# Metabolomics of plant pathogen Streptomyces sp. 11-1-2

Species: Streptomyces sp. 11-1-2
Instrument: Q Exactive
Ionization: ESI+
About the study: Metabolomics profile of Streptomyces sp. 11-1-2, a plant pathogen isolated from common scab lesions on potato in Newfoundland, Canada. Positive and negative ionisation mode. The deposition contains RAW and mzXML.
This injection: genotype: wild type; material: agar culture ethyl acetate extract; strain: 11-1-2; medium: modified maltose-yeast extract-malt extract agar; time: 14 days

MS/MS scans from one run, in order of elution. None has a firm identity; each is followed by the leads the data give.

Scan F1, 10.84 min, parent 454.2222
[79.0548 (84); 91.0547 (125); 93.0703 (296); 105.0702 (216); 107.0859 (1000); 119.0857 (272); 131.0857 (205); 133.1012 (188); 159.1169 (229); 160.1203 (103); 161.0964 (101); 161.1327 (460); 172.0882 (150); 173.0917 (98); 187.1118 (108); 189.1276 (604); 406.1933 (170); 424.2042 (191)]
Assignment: Ion formula C26H32NO6+; adduct and structure open. A better scan would help confirm this. (p = 0.96).
Assigned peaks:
189.1276 C13H17O+
187.1118 C13H15O+
172.0882 C12H12O+•
161.1327 C12H17+
161.0964 C11H13O+
159.1169 C12H15+
133.1012 C10H13+
131.0857 C10H11+
119.0857 C9H11+
107.0859 C8H11+
105.0702 C8H9+
93.0703 C7H9+
91.0547 C7H7+
79.0548 C6H7+

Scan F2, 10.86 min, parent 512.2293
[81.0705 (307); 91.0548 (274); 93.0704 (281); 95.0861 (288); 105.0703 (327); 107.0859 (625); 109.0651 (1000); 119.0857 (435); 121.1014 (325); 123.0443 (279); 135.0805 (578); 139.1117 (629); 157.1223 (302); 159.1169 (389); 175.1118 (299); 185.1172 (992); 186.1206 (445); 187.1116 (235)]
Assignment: Low-mass fragments fit 159.1169 C12H15+, 157.1223 C9H17O2+, 139.1117 C9H15O+, 135.0805 C9H11O+, 123.0443 C7H7O2+, 121.1014 C9H13+, 119.0857 C9H11+, 109.0651 C7H9O+, 107.0859 C8H11+, 105.0703 C8H9+, 95.0861 C7H11+, 93.0704 C7H9+, 91.0548 C7H7+, 81.0705 C6H9+. Formula candidates: C28H34NO8+ (91% of fragment height).

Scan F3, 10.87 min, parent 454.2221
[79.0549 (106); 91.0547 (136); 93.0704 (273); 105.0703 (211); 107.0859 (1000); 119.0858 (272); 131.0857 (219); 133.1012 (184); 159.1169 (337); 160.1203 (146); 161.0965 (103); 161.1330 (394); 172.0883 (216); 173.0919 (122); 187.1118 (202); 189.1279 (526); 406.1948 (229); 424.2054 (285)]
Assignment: Ion formula probably C26H32NO6+. A better scan would help confirm this. (p = 0.82).
Assigned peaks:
189.1279 C13H17O+
187.1118 C13H15O+
172.0883 C12H12O+•
161.1330 C12H17+
161.0965 C11H13O+
159.1169 C12H15+
133.1012 C10H13+
131.0857 C10H11+
119.0858 C9H11+
107.0859 C8H11+
105.0703 C8H9+
93.0704 C7H9+
91.0547 C7H7+
79.0549 C6H7+

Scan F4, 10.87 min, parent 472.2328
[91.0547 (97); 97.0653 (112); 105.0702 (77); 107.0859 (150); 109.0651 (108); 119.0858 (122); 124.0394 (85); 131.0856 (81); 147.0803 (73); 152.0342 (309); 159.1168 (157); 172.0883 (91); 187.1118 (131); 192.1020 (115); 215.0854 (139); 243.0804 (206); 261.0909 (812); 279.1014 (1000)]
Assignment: Formula candidates: C26H34NO7+ (89% of fragment height). If C26H34NO7+: assigned ions: 279.1014 C18H15O3+, 243.0804 C18H11O+, 215.0854 C17H11+, 192.1020 C11H14NO2+, 187.1118 C13H15O+, 159.1168 C12H15+, 152.0342 C7H6NO3+, 147.0803 C10H11O+, 131.0856 C10H11+, 124.0394 C6H6NO2+, 119.0858 C9H11+, 109.0651 C7H9O+, 107.0859 C8H11+, 105.0702 C8H9+, 97.0653 C6H9O+, 91.0547 C7H7+.

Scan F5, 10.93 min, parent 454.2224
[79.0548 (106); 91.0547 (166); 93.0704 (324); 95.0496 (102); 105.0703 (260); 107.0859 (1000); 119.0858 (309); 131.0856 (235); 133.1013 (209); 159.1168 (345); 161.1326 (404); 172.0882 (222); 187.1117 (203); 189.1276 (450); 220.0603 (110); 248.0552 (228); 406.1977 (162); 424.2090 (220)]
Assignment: Ion formula probably C26H32NO6+. A better scan would help confirm this. (p = 0.76).
Assigned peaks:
248.0552 C12H10NO5+
220.0603 C11H10NO4+
189.1276 C13H17O+
187.1117 C13H15O+
172.0882 C12H12O+•
161.1326 C12H17+
159.1168 C12H15+
133.1013 C10H13+
131.0856 C10H11+
119.0858 C9H11+
107.0859 C8H11+
105.0703 C8H9+
95.0496 C6H7O+
93.0704 C7H9+
91.0547 C7H7+
79.0548 C6H7+

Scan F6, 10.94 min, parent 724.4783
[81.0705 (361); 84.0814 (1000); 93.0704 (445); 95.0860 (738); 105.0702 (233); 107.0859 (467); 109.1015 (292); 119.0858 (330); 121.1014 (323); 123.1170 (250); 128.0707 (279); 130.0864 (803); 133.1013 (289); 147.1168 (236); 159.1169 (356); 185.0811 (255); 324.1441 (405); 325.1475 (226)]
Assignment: Formula candidates: C43H66NO8+ (100% of fragment height). If right, neutral C43H65NO8, [M+H]+. If C43H66NO8+: main product ions: 324.1441 C16H22NO6+, 185.0811 C9H13O4+, 159.1169 C12H15+, 147.1168 C11H15+, 133.1013 C10H13+, 130.0864 C6H12NO2+, 128.0707 C6H10NO2+, 123.1170 C9H15+, 121.1014 C9H13+, 119.0858 C9H11+, 109.1015 C8H13+, 107.0859 C8H11+, 105.0702 C8H9+, 95.0860 C7H11+, 93.0704 C7H9+, 84.0814 C5H10N+, 81.0705 C6H9+.

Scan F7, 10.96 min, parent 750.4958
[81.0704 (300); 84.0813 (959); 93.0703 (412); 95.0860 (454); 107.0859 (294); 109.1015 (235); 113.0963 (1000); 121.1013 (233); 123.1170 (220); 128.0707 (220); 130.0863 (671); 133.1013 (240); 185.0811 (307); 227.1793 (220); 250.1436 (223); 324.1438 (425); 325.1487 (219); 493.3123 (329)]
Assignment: Low-mass fragments fit 133.1013 C10H13+, 130.0863 C6H12NO2+, 128.0707 C6H10NO2+, 123.1170 C9H15+, 121.1013 C9H13+, 113.0963 C7H13O+, 109.1015 C8H13+, 107.0859 C8H11+, 95.0860 C7H11+, 93.0703 C7H9+, 84.0813 C5H10N+, 81.0704 C6H9+.

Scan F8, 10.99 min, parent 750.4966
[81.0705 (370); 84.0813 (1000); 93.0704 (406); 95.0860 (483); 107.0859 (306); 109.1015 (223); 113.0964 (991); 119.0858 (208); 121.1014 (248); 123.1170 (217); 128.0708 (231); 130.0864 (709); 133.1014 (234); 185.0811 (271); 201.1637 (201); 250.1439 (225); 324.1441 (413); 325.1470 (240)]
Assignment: Low-mass fragments fit 133.1014 C10H13+, 130.0864 C6H12NO2+, 128.0708 C6H10NO2+, 123.1170 C9H15+, 121.1014 C9H13+, 119.0858 C9H11+, 113.0964 C7H13O+, 109.1015 C8H13+, 107.0859 C8H11+, 95.0860 C7H11+, 93.0704 C7H9+, 84.0813 C5H10N+, 81.0705 C6H9+. Formula candidates: C42H72NO8S+ (100% of fragment height).

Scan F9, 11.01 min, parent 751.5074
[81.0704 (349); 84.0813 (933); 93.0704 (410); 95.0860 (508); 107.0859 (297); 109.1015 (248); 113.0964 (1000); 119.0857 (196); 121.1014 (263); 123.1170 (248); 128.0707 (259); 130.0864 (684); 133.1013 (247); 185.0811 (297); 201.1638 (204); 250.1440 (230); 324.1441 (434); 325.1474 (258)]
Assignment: Low-mass fragments fit 133.1013 C10H13+, 130.0864 C6H12NO2+, 128.0707 C6H10NO2+, 123.1170 C9H15+, 121.1014 C9H13+, 119.0857 C9H11+, 113.0964 C7H13O+, 109.1015 C8H13+, 107.0859 C8H11+, 95.0860 C7H11+, 93.0704 C7H9+, 84.0813 C5H10N+, 81.0704 C6H9+.

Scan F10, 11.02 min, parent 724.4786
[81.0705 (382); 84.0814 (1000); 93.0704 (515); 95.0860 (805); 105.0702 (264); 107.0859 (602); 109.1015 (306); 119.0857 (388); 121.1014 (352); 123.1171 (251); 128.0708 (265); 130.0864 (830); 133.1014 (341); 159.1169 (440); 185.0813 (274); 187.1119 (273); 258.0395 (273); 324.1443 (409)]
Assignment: Formula candidates: C43H66NO8+ (100% of fragment height). If right, neutral C43H65NO8, [M+H]+. If C43H66NO8+: peaks explained: 324.1443 C16H22NO6+, 258.0395 C13H8NO5+, 187.1119 C13H15O+, 185.0813 C9H13O4+, 159.1169 C12H15+, 133.1014 C10H13+, 130.0864 C6H12NO2+, 128.0708 C6H10NO2+, 123.1171 C9H15+, 121.1014 C9H13+, 119.0857 C9H11+, 109.1015 C8H13+, 107.0859 C8H11+, 105.0702 C8H9+, 95.0860 C7H11+, 93.0704 C7H9+, 84.0814 C5H10N+, 81.0705 C6H9+.

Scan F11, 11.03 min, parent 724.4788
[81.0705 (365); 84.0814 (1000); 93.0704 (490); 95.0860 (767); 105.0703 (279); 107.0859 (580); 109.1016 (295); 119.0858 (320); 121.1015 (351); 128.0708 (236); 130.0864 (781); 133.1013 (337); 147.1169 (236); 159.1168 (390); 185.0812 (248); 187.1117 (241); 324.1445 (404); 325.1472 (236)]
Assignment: Formula candidates: C43H66NO8+ (100% of fragment height). If right, neutral C43H65NO8, [M+H]+. If C43H66NO8+: fragments: 324.1445 C16H22NO6+, 187.1117 C13H15O+, 185.0812 C9H13O4+, 159.1168 C12H15+, 147.1169 C11H15+, 133.1013 C10H13+, 130.0864 C6H12NO2+, 128.0708 C6H10NO2+, 121.1015 C9H13+, 119.0858 C9H11+, 109.1016 C8H13+, 107.0859 C8H11+, 105.0703 C8H9+, 95.0860 C7H11+, 93.0704 C7H9+, 84.0814 C5H10N+, 81.0705 C6H9+.

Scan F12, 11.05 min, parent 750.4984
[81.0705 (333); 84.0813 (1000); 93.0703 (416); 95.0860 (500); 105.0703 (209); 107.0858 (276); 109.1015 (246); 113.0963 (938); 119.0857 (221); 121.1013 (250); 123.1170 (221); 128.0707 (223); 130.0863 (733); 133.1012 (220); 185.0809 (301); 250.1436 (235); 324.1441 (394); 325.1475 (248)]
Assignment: Low-mass fragments fit 133.1012 C10H13+, 130.0863 C6H12NO2+, 128.0707 C6H10NO2+, 123.1170 C9H15+, 121.1013 C9H13+, 119.0857 C9H11+, 113.0963 C7H13O+, 109.1015 C8H13+, 107.0858 C8H11+, 105.0703 C8H9+, 95.0860 C7H11+, 93.0703 C7H9+, 84.0813 C5H10N+, 81.0705 C6H9+. Formula candidates: C38H72NO13+ (100% of fragment height).

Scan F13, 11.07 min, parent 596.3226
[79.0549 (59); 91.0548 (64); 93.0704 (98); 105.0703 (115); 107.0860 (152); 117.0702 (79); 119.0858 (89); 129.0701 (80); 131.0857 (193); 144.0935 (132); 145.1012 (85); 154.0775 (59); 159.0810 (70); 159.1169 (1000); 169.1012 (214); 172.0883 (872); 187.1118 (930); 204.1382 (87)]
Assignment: Low-mass fragments fit 169.1012 C13H13+, 159.1169 C12H15+, 145.1012 C11H13+, 131.0857 C10H11+, 129.0701 C10H9+, 119.0858 C9H11+, 117.0702 C9H9+, 107.0860 C8H11+, 105.0703 C8H9+, 93.0704 C7H9+, 91.0548 C7H7+, 79.0549 C6H7+. Formula candidates: C34H46NO8+ (100% of fragment height).

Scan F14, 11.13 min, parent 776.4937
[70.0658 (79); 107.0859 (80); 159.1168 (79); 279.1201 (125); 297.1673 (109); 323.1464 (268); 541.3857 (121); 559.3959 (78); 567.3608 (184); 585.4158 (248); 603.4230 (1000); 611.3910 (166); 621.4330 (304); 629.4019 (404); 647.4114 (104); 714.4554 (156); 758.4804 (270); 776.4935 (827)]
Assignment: Low-mass fragments fit 159.1168 C12H15+, 107.0859 C8H11+.

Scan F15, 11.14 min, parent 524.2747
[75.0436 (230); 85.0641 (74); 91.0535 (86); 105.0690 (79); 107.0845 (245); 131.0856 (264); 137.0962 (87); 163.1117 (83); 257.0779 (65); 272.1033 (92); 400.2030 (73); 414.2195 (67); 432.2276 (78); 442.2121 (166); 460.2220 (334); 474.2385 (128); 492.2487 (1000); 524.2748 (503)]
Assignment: Mass differences fit CH4O to 492.2487. Low-mass fragments fit 163.1117 C11H15O+, 137.0962 C9H13O+, 131.0856 C10H11+.

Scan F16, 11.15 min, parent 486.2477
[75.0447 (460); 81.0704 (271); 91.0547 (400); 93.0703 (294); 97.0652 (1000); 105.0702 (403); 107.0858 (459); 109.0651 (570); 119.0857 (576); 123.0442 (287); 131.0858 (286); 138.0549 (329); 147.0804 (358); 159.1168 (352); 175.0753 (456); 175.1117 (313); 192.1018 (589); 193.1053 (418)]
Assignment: Ion formula probably C27H36NO7+. Another ion of the same compound would help confirm this. (p = 0.61).
Assigned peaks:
192.1018 C11H14NO2+
175.1117 C12H15O+
175.0753 C11H11O2+
159.1168 C12H15+
147.0804 C10H11O+
138.0549 C7H8NO2+
131.0858 C10H11+
123.0442 C7H7O2+
119.0857 C9H11+
109.0651 C7H9O+
107.0858 C8H11+
105.0702 C8H9+
97.0652 C6H9O+
93.0703 C7H9+
91.0547 C7H7+
81.0704 C6H9+
75.0447 C3H7O2+

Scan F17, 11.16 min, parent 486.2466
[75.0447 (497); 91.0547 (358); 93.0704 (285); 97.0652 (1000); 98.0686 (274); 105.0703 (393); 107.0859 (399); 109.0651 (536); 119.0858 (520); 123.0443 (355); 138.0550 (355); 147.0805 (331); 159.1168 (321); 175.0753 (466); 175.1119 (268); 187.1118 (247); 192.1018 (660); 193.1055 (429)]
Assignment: Low-mass fragments fit 159.1168 C12H15+, 138.0550 C7H8NO2+, 123.0443 C7H7O2+, 119.0858 C9H11+, 109.0651 C7H9O+, 107.0859 C8H11+, 105.0703 C8H9+, 97.0652 C6H9O+, 93.0704 C7H9+, 91.0547 C7H7+, 75.0447 C3H7O2+.

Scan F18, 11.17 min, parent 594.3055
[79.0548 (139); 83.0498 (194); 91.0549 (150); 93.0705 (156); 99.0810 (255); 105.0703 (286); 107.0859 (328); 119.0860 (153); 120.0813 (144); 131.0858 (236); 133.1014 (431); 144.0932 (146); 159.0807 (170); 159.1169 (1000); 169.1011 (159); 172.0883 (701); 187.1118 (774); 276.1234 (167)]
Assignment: Formula candidates: C34H44NO8+ (96% of fragment height). If right, neutral C34H43NO8, [M+H]+. If C34H44NO8+: main product ions: 276.1234 C15H18NO4+, 187.1118 C13H15O+, 169.1011 C13H13+, 159.1169 C12H15+, 159.0807 C11H11O+, 133.1014 C10H13+, 131.0858 C10H11+, 120.0813 C8H10N+, 119.0860 C9H11+, 107.0859 C8H11+, 105.0703 C8H9+, 99.0810 C6H11O+, 93.0705 C7H9+, 91.0549 C7H7+, 83.0498 C5H7O+, 79.0548 C6H7+.

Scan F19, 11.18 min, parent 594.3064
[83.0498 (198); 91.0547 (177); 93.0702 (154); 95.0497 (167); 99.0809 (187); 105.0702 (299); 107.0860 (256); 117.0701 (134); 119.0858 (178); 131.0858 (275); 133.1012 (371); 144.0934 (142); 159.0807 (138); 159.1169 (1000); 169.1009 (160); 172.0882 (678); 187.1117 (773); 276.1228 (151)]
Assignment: Formula candidates: C34H44NO8+ (96% of fragment height). If right, neutral C34H43NO8, [M+H]+. If C34H44NO8+: fragment formulas: 276.1228 C15H18NO4+, 187.1117 C13H15O+, 169.1009 C13H13+, 159.1169 C12H15+, 159.0807 C11H11O+, 133.1012 C10H13+, 131.0858 C10H11+, 119.0858 C9H11+, 117.0701 C9H9+, 107.0860 C8H11+, 105.0702 C8H9+, 99.0809 C6H11O+, 95.0497 C6H7O+, 93.0702 C7H9+, 91.0547 C7H7+, 83.0498 C5H7O+.

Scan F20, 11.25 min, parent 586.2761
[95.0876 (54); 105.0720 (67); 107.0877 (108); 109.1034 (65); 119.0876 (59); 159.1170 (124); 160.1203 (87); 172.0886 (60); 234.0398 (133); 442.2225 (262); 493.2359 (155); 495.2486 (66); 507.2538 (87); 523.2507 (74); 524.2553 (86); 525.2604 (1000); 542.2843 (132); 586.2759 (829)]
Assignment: Low-mass fragments fit 159.1170 C12H15+. Formula candidates: C30H40N3O9+ (54% of fragment height).

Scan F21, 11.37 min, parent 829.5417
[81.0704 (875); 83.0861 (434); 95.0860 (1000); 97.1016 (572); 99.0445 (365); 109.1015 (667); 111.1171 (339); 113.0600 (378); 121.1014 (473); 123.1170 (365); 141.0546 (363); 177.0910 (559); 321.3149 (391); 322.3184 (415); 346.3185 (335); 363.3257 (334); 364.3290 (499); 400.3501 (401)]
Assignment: Low-mass fragments fit 141.0546 C7H9O3+, 123.1170 C9H15+, 121.1014 C9H13+, 113.0600 C6H9O2+, 111.1171 C8H15+, 109.1015 C8H13+, 99.0445 C5H7O2+, 97.1016 C7H13+, 95.0860 C7H11+, 83.0861 C6H11+, 81.0704 C6H9+.

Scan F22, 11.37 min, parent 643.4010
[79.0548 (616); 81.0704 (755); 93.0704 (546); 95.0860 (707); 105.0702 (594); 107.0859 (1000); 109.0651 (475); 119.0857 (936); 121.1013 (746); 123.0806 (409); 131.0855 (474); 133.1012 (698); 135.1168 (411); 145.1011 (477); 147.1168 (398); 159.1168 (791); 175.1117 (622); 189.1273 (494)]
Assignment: Low-mass fragments fit 159.1168 C12H15+, 147.1168 C11H15+, 145.1011 C11H13+, 135.1168 C10H15+, 133.1012 C10H13+, 131.0855 C10H11+, 123.0806 C8H11O+, 121.1013 C9H13+, 119.0857 C9H11+, 109.0651 C7H9O+, 107.0859 C8H11+, 105.0702 C8H9+, 95.0860 C7H11+, 93.0704 C7H9+, 81.0704 C6H9+, 79.0548 C6H7+. Formula candidates: C29H59N2O13+ (100% of fragment height); C41H55O6+ (100% of fragment height).

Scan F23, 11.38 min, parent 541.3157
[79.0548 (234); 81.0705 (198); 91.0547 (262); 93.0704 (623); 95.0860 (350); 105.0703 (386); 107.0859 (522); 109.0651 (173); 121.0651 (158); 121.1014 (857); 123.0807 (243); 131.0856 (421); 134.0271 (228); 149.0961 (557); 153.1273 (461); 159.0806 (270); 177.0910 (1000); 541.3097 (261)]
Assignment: Ion formula probably C32H45O7+. (p = 0.86).
Assigned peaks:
177.0910 C11H13O2+
159.0806 C11H11O+
153.1273 C10H17O+
149.0961 C10H13O+
131.0856 C10H11+
123.0807 C8H11O+
121.1014 C9H13+
121.0651 C8H9O+
109.0651 C7H9O+
107.0859 C8H11+
105.0703 C8H9+
95.0860 C7H11+
93.0704 C7H9+
91.0547 C7H7+
81.0705 C6H9+
79.0548 C6H7+

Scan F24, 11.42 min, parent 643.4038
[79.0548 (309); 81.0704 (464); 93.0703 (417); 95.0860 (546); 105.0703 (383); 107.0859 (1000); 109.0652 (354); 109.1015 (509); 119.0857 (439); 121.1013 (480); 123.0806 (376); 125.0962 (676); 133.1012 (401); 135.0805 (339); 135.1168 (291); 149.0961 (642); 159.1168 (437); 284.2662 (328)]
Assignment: Low-mass fragments fit 159.1168 C12H15+, 149.0961 C10H13O+, 135.1168 C10H15+, 135.0805 C9H11O+, 133.1012 C10H13+, 125.0962 C8H13O+, 123.0806 C8H11O+, 121.1013 C9H13+, 119.0857 C9H11+, 109.1015 C8H13+, 109.0652 C7H9O+, 107.0859 C8H11+, 105.0703 C8H9+, 95.0860 C7H11+, 93.0703 C7H9+, 81.0704 C6H9+, 79.0548 C6H7+. Formula candidates: C34H59O11+ (96% of fragment height).

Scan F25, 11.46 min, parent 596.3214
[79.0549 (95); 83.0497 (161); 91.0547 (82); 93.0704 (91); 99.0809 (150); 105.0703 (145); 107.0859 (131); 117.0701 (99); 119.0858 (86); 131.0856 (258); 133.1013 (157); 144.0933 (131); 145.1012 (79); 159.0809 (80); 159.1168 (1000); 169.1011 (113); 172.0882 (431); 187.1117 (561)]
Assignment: Formula candidates: C34H46NO8+ (100% of fragment height). If C34H46NO8+: main product ions: 187.1117 C13H15O+, 169.1011 C13H13+, 159.1168 C12H15+, 159.0809 C11H11O+, 145.1012 C11H13+, 133.1013 C10H13+, 131.0856 C10H11+, 119.0858 C9H11+, 117.0701 C9H9+, 107.0859 C8H11+, 105.0703 C8H9+, 99.0809 C6H11O+, 93.0704 C7H9+, 91.0547 C7H7+, 83.0497 C5H7O+, 79.0549 C6H7+.
